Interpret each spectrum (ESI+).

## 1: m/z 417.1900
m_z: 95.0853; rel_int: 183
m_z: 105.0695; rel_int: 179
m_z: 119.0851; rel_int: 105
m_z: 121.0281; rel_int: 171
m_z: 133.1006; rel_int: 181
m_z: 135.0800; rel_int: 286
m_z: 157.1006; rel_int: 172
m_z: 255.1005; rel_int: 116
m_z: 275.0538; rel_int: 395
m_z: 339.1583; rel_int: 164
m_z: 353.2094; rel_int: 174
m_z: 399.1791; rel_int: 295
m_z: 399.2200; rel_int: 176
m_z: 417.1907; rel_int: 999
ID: Best ion formula, uncertain: C23H29O7+. Retention 7.0 min.
Annotated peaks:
  m/z 417.1907 C23H29O7+ (precursor)
  m/z 399.1791 C23H27O6+ (H2O lost)
  m/z 339.1583 C21H23O4+ (C2H6O3 lost)
  m/z 275.0538 C14H11O6+
  m/z 255.1005 C16H15O3+
  m/z 157.1006 C12H13+
  m/z 135.0800 C9H11O+
  m/z 133.1006 C10H13+
  m/z 121.0281 C7H5O2+
  m/z 119.0851 C9H11+
  m/z 105.0695 C8H9+
  m/z 95.0853 C7H11+

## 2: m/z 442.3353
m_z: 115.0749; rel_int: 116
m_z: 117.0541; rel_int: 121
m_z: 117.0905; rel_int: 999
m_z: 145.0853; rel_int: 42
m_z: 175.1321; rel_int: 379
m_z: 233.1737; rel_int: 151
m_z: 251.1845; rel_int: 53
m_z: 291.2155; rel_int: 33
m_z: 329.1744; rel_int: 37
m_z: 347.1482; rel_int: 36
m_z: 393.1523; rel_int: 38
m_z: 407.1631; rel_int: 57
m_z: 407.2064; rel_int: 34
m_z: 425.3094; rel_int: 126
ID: Likely PPG (7), CC(O)COC(C)COC(C)COC(C)COC(C)COC(C)COC(C)CO (C21H44O8, [M+NH4]+). Retention 7.0 min.
Structure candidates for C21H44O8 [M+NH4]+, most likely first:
  PPG (7), CC(O)COC(C)COC(C)COC(C)COC(C)COC(C)COC(C)CO: 73%
  CC(O)COCC(C)OCC(C)OCC(C)OCC(C)OCC(C)OCC(C)O: 4%
  other: 23%
Annotated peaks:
  m/z 425.3094 C21H45O8+ (NH3 lost)
  m/z 251.1845 C12H27O5+
  m/z 233.1737 C12H25O4+
  m/z 175.1321 C9H19O3+
  m/z 145.0853 C7H13O3+
  m/z 117.0905 C6H13O2+
  m/z 117.0541 C5H9O3+
  m/z 115.0749 C6H11O2+

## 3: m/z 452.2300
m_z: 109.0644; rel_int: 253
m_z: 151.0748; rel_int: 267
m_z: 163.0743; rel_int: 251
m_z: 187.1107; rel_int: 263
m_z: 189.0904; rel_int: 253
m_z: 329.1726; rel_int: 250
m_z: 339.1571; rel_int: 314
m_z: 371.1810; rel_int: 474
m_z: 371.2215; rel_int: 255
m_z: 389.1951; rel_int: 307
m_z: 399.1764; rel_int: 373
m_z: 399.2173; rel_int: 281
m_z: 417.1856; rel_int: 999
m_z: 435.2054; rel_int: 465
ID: By mass alone: 151.0748 C9H11O2+, 109.0644 C7H9O+. No confident formula. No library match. Retention 7.1 min.

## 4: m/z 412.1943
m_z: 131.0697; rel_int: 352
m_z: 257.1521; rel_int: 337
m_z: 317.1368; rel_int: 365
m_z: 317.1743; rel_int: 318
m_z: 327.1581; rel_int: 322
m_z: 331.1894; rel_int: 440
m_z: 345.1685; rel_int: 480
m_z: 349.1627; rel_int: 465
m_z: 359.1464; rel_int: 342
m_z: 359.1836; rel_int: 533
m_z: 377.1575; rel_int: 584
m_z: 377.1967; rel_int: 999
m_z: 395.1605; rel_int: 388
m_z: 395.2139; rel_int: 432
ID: C20H30NO8+; most likely C20H26O8 as [M+NH4]+. No structure assigned. Retention 7.1 min.
Annotated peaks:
  m/z 377.1575 C20H25O7+ (H2O + NH3 lost)
  m/z 359.1464 C20H23O6+ (2 H2O + NH3 lost)
  m/z 349.1627 C19H25O6+ (CH5NO2 lost)
  m/z 317.1743 C19H25O4+ (CH5NO4 lost)
  m/z 317.1368 C18H21O5+ (C2H9NO3 lost)
  m/z 257.1521 C17H21O2+
  m/z 131.0697 C6H11O3+

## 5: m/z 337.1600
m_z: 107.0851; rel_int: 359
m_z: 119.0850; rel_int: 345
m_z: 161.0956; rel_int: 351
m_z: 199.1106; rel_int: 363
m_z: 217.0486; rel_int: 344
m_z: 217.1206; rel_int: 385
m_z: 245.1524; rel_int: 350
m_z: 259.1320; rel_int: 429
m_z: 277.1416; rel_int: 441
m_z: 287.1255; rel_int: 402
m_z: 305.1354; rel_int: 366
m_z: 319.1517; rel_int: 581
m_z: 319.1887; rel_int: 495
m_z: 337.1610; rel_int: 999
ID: Best ion formula, uncertain: C16H26NaO6+. The call may need more than this one scan. Retention 7.1 min.
Annotated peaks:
  m/z 337.1610 C16H26NaO6+ (precursor)
  m/z 305.1354 C15H22NaO5+ (CH4O lost)
  m/z 277.1416 C16H21O4+ (H5NaO2 lost)
  m/z 259.1320 C16H19O3+ (H7NaO3 lost)
  m/z 245.1524 C16H21O2+ (H5NaO4 lost)
  m/z 217.1206 C14H17O2+
  m/z 199.1106 C14H15O+
  m/z 161.0956 C11H13O+
  m/z 119.0850 C9H11+
  m/z 107.0851 C8H11+

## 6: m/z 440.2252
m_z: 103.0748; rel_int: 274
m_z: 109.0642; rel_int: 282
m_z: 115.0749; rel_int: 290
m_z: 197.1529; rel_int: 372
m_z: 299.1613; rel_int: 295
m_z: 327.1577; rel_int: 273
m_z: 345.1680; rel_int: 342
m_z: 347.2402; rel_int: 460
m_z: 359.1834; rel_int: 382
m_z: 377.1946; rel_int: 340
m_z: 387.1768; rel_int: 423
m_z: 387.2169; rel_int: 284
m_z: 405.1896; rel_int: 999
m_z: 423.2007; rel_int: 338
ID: Best ion formula, uncertain: C22H34NO8+. Retention 7.1 min.
Structure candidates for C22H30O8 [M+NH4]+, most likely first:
  Picrasin F, COC1=CC(C)C2CC3OC(=O)CC4(O)C(C)(O)C5OCOC5C(C2(C)C1=O)C34C: 13%
  Xerophilusin G, C=C1C(=O)C23C(O)C1CCC2C12COC3(O)C(O)C1C(C)(COC(C)=O)CCC2O: 8%
  other: 79%
Annotated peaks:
  m/z 423.2007 C22H31O8+ (NH3 lost)
  m/z 405.1896 C22H29O7+ (H2O + NH3 lost)
  m/z 377.1946 C21H29O6+ (CH5NO2 lost)
  m/z 359.1834 C21H27O5+ (CH7NO3 lost)
  m/z 345.1680 C20H25O5+ (C2H9NO3 lost)
  m/z 327.1577 C20H23O4+
  m/z 197.1529 C12H21O2+
  m/z 115.0749 C6H11O2+
  m/z 109.0642 C7H9O+
  m/z 103.0748 C5H11O2+

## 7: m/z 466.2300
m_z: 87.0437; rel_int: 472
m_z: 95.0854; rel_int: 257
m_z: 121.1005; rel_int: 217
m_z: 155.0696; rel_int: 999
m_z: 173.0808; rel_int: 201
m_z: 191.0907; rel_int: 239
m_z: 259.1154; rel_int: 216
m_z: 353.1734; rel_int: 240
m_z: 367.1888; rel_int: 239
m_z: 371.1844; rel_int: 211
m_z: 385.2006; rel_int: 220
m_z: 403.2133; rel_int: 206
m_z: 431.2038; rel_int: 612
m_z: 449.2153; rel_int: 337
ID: By mass alone: 155.0696 C8H11O3+, 121.1005 C9H13+, 95.0854 C7H11+, 87.0437 C4H7O2+. No confident formula. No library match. Retention 7.2 min.

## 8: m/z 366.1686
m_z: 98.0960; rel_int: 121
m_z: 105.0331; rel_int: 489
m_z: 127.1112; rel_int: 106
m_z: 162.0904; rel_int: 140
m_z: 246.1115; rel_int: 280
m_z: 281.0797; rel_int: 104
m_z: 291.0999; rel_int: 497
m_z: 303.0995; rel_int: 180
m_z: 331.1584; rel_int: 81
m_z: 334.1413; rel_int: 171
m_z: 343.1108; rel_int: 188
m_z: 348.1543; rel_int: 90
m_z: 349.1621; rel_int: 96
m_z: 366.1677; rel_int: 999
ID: Likely metal adduct ion. Retention 7.2 min.

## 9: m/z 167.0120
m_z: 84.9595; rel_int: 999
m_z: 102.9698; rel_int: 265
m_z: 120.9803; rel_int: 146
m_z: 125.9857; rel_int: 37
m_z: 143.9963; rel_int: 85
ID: Likely inorganic or metal-containing ion. Retention 7.2 min.

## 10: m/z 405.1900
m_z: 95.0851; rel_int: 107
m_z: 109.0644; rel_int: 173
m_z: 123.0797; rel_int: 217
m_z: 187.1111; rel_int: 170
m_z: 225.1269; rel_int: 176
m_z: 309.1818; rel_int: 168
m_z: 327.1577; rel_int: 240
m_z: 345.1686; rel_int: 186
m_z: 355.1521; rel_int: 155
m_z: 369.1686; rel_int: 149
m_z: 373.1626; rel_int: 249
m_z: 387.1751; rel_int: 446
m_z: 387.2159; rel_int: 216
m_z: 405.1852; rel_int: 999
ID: Mass differences fit 2 H2O to 369.1686, C2H4O2 to 345.1686, C6H12O6 to 225.1269. By mass alone: 123.0797 C8H11O+, 109.0644 C7H9O+, 95.0851 C7H11+. No confident formula. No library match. Retention 7.3 min.

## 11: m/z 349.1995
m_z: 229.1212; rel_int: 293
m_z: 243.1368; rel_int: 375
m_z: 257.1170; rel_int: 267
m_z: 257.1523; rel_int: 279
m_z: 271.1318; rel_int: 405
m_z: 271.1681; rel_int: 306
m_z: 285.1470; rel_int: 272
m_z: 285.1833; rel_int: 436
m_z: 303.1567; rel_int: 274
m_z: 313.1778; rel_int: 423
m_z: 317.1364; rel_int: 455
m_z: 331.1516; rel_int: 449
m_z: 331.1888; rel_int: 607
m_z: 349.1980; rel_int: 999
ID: C20H29O5+; most likely C20H28O5 as [M+H]+. No structure assigned. Retention 7.3 min.
Annotated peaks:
  m/z 349.1980 C20H29O5+ (precursor)
  m/z 331.1888 C20H27O4+ (H2O lost)
  m/z 313.1778 C20H25O3+ (2 H2O lost)
  m/z 303.1567 C18H23O4+ (C2H6O lost)
  m/z 285.1833 C19H25O2+ (CH2O2 + H2O lost)
  m/z 285.1470 C18H21O3+ (C2H8O2 lost)
  m/z 271.1681 C18H23O2+ (C2H6O3 lost)
  m/z 271.1318 C17H19O3+ (C3H10O2 lost)
  m/z 257.1523 C17H21O2+ (C3H8O3 lost)
  m/z 243.1368 C16H19O2+
  m/z 229.1212 C15H17O2+

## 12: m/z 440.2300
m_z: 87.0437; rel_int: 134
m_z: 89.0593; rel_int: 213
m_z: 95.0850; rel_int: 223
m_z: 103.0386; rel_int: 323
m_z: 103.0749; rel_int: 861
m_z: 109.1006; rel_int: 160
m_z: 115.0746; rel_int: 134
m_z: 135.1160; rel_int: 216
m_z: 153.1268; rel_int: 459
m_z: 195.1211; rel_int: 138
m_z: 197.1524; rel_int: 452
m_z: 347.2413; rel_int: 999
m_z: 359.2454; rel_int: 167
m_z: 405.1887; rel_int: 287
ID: By mass alone: 153.1268 C10H17O+, 135.1160 C10H15+, 115.0746 C6H11O2+, 109.1006 C8H13+, 103.0749 C5H11O2+, 103.0386 C4H7O3+, 95.0850 C7H11+, 89.0593 C4H9O2+, 87.0437 C4H7O2+. Often a marker: 89.0593 (polyethylene glycol unit); isomers are possible. Tentative formulas, best first: C19H38NO8S+ (score 0.11, explains 76%). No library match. Retention 7.3 min.

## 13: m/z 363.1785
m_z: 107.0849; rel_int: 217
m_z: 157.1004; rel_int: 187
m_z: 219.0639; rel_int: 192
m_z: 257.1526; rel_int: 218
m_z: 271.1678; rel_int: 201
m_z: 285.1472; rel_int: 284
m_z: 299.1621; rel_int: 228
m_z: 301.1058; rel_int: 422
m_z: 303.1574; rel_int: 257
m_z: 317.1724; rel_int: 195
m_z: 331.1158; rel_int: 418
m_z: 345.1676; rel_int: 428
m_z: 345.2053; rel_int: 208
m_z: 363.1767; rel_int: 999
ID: C20H27O6+; most likely C20H26O6 as [M+H]+. No structure assigned. Retention 7.3 min.
Annotated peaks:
  m/z 363.1767 C20H27O6+ (precursor)
  m/z 345.1676 C20H25O5+ (H2O lost)
  m/z 317.1724 C19H25O4+ (CH2O2 lost)
  m/z 303.1574 C18H23O4+ (C2H4O2 lost)
  m/z 301.1058 C17H17O5+ (C3H10O lost)
  m/z 299.1621 C19H23O3+ (CH2O2 + H2O lost)
  m/z 285.1472 C18H21O3+ (C2H6O3 lost)
  m/z 271.1678 C18H23O2+ (C2H4O4 lost)
  m/z 257.1526 C17H21O2+
  m/z 219.0639 C12H11O4+
  m/z 157.1004 C12H13+
  m/z 107.0849 C8H11+

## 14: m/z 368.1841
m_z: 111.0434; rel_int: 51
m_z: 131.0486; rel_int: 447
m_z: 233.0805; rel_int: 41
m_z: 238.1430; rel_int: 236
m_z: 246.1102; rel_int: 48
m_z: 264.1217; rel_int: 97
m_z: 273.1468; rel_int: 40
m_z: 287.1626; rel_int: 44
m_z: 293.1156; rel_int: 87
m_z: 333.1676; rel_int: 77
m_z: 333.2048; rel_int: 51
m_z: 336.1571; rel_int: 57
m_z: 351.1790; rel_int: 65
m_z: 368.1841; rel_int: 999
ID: C22H26NO4+; most likely C22H25NO4 as [M+H]+. No structure assigned. Retention 7.4 min.
Annotated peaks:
  m/z 368.1841 C22H26NO4+ (precursor)
  m/z 336.1571 C21H22NO3+ (CH4O lost)
  m/z 293.1156 C19H17O3+ (C3H9NO lost)
  m/z 287.1626 C18H23O3+ (C4H3NO lost)
  m/z 273.1468 C17H21O3+ (C5H5NO lost)
  m/z 264.1217 C14H18NO4+
  m/z 238.1430 C13H20NO3+
  m/z 233.0805 C13H13O4+
  m/z 131.0486 C9H7O+
  m/z 111.0434 C6H7O2+

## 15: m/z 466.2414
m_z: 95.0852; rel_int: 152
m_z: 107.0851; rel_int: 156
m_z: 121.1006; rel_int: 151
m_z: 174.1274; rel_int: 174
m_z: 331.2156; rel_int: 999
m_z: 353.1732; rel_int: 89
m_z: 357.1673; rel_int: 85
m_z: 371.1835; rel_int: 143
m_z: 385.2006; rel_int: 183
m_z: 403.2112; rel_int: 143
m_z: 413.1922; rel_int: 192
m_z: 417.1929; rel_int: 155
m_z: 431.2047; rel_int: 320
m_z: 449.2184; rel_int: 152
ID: Best ion formula, uncertain: C24H36NO8+. Retention 7.5 min.

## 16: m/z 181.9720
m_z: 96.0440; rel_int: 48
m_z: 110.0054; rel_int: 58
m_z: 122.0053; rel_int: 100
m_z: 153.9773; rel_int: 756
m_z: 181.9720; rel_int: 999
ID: C7H4NOS2+; most likely C7H3NOS2 as [M+H]+. No structure assigned. Retention 7.5 min.
Annotated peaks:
  m/z 181.9720 C7H4NOS2+ (precursor)
  m/z 153.9773 C6H4NS2+ (CO lost)
  m/z 122.0053 C6H4NS+ (COS lost)
  m/z 110.0054 C5H4NS+ (C2OS lost)

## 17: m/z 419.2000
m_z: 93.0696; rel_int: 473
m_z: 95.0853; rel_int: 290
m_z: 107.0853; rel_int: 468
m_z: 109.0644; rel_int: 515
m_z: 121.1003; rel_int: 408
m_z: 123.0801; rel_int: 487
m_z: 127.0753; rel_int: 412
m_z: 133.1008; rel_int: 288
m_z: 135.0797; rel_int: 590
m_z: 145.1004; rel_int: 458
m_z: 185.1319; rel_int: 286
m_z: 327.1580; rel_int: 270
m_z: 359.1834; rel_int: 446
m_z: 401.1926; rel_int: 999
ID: By mass alone: 145.1004 C11H13+, 135.0797 C9H11O+, 133.1008 C10H13+, 127.0753 C7H11O2+, 123.0801 C8H11O+, 121.1003 C9H13+, 109.0644 C7H9O+, 107.0853 C8H11+, 95.0853 C7H11+, 93.0696 C7H9+. No confident formula. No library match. Retention 7.6 min.

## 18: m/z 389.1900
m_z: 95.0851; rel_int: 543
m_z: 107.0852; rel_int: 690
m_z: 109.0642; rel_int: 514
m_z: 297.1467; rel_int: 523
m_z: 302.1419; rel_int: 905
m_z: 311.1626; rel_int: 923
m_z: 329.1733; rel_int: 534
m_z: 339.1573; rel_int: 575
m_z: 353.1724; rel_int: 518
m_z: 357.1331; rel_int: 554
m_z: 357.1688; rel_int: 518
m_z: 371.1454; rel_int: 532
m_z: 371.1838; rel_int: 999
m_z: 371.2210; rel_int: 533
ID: By mass alone: 109.0642 C7H9O+, 107.0852 C8H11+, 95.0851 C7H11+. No confident formula. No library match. Retention 7.6 min.

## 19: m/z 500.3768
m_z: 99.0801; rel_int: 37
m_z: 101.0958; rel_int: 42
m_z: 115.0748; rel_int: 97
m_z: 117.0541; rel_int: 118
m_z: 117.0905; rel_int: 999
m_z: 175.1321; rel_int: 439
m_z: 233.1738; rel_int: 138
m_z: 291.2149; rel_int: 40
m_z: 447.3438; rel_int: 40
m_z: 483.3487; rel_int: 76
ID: Likely PPG (8), CC(O)COC(C)COC(C)COC(C)COC(C)COC(C)COC(C)COC(C)CO (C24H50O9, [M+NH4]+). Class: Organooxygen compounds. Retention 7.7 min.
Structure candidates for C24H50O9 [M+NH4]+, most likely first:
  PPG (8), CC(O)COC(C)COC(C)COC(C)COC(C)COC(C)COC(C)COC(C)CO: 77%
  OCCCOCCCOCCCOCCCOCCCOCCCOCCCOCCCO: 5%
  CC(O)COC(C)COC(C)COC(C)COCC(C)OCC(C)OCC(C)OCC(C)O: 4%
  other: 14%
Annotated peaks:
  m/z 233.1738 C12H25O4+
  m/z 175.1321 C9H19O3+
  m/z 117.0905 C6H13O2+
  m/z 117.0541 C5H9O3+
  m/z 115.0748 C6H11O2+
  m/z 101.0958 C6H13O+

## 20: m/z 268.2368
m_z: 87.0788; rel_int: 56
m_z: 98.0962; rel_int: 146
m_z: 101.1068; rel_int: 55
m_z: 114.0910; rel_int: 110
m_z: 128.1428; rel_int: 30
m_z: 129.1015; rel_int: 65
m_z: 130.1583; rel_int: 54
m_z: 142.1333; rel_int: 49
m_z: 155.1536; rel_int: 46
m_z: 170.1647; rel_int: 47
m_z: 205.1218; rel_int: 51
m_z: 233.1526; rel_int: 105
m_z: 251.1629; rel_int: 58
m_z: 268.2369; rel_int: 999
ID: By mass alone: 170.1647 C9H20N3+, 155.1536 C9H19N2+, 142.1333 C7H16N3+, 130.1583 C8H20N+, 129.1015 C6H13N2O+, 128.1428 C8H18N+, 114.0910 C6H12NO+, 101.1068 C5H13N2+, 98.0962 C6H12N+. No confident formula. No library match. Retention 7.7 min.

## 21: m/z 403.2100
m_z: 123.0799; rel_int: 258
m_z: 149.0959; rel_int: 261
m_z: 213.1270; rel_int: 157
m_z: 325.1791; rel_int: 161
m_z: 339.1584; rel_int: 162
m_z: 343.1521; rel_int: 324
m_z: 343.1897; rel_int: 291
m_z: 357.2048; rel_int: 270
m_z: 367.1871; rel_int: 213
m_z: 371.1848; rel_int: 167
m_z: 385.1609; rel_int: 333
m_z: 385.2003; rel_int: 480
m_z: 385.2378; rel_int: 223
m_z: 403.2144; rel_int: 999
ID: Mass differences fit H2O to 385.2003, CH4O to 371.1848, CH2O2 to 357.2048, C2H4O2 to 343.1897. By mass alone: 149.0959 C10H13O+, 123.0799 C8H11O+. No confident formula. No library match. Retention 7.7 min.

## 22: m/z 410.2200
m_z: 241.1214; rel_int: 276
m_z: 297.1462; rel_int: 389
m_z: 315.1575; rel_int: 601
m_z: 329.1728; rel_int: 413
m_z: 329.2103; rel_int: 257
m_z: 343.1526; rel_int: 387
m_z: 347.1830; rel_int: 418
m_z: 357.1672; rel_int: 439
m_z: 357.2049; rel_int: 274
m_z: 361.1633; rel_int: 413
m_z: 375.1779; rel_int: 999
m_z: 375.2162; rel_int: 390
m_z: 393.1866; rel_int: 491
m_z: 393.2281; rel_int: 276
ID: No confident formula. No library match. Retention 7.7 min.

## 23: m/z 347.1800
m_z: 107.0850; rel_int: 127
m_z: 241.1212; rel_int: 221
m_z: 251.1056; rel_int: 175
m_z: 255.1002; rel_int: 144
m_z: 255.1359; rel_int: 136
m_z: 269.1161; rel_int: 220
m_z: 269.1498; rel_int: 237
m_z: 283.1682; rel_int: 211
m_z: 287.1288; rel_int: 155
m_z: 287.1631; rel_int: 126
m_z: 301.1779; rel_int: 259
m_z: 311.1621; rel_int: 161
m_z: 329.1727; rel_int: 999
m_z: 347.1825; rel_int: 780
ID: By mass alone: 107.0850 C8H11+. No confident formula. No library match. Retention 7.7 min.

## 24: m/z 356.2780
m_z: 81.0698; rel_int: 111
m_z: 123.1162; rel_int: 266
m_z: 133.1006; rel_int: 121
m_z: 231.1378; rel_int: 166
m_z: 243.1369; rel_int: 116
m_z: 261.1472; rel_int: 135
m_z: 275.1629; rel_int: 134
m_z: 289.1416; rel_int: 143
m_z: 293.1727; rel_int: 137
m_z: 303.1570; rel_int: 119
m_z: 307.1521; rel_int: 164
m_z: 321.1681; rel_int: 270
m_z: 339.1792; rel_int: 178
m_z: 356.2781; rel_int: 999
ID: The ion is C20H38NO4+. A better scan would help confirm this. Retention 7.7 min.

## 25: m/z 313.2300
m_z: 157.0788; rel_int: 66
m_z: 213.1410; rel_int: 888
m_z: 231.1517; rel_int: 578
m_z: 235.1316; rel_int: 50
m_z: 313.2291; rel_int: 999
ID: Tentative formulas, best first: C17H33N2OS+ (score 0.13, explains 79%). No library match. Retention 7.7 min.

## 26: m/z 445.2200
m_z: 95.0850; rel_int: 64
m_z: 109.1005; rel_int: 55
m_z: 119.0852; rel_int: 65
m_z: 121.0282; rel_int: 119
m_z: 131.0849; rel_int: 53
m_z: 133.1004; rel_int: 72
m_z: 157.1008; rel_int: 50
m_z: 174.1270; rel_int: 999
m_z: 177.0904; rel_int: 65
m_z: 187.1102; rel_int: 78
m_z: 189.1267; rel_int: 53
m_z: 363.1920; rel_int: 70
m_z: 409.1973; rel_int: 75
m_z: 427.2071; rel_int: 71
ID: The ion is C25H33O7+. A better scan would help confirm this. Some main peaks are unassigned, so the spectrum may be mixed. Retention 7.8 min.

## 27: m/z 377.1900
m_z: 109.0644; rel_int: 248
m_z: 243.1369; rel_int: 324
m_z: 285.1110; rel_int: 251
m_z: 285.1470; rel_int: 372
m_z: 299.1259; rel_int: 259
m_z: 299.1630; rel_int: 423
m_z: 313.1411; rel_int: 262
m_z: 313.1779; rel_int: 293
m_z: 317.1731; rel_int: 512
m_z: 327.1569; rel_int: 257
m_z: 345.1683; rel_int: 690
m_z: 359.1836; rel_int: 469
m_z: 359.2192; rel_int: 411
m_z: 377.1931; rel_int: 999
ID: By mass alone: 109.0644 C7H9O+. No confident formula. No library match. Retention 7.8 min.

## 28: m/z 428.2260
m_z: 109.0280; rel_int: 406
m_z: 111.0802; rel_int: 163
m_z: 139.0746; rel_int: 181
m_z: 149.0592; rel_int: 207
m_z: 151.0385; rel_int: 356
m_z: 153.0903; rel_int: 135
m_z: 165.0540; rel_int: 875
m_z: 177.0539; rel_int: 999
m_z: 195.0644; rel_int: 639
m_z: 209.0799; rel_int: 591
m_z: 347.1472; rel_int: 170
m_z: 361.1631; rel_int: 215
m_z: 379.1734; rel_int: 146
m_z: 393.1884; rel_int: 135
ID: Best ion formula, uncertain: C21H34NO8+. Retention 7.8 min.
Annotated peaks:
  m/z 393.1884 C21H29O7+ (H2O + NH3 lost)
  m/z 379.1734 C20H27O7+ (CH7NO lost)
  m/z 361.1631 C20H25O6+ (CH9NO2 lost)
  m/z 347.1472 C19H23O6+ (C2H11NO2 lost)
  m/z 209.0799 C11H13O4+
  m/z 195.0644 C10H11O4+
  m/z 177.0539 C10H9O3+
  m/z 165.0540 C9H9O3+
  m/z 153.0903 C9H13O2+
  m/z 151.0385 C8H7O3+
  m/z 149.0592 C9H9O2+
  m/z 139.0746 C8H11O2+
  m/z 111.0802 C7H11O+
  m/z 109.0280 C6H5O2+

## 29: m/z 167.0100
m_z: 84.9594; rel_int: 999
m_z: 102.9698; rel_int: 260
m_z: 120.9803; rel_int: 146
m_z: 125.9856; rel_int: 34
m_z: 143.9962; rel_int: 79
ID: Reads as calcium adduct ion (CaC3H8N2O2Na+). Retention 7.8 min.

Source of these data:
Source given for the study: environmental samples
MS platform: Q Exactive
Study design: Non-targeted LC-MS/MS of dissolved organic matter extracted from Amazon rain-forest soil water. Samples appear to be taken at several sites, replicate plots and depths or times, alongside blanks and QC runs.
Sample: method: C18 reverse phase, positive mode, Q Exactive; extract: solid phase extraction (PPL), methanol; material: soil dissolved organic matter
Dataset: Soil DOM
